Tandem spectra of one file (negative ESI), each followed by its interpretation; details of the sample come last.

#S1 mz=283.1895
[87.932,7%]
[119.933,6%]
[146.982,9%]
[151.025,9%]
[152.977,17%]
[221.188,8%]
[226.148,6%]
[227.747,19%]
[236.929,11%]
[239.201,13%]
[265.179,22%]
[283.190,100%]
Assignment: Ion formula probably C16H27O4-. RT = 280 s CE 25.

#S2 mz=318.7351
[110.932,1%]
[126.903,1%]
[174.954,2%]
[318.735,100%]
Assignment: Likely inorganic or metal-containing ion. RT = 281 s CE 25.

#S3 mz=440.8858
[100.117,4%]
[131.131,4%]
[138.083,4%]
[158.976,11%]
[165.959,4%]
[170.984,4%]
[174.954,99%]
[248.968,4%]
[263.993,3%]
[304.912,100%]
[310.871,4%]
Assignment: Likely inorganic or metal-containing ion. This scan alone may not settle the call. RT = 283 s CE 25.

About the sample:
Source: Mus musculus
MS platform: Thermo Q Exactive Plus Orbitrap
Material: liver
Method: negative mode, reversed phase C18
Treatment: high-fat diet
Genotype: LBP overexpression knock-in (LBP KI/KI)
Time: 16 weeks
This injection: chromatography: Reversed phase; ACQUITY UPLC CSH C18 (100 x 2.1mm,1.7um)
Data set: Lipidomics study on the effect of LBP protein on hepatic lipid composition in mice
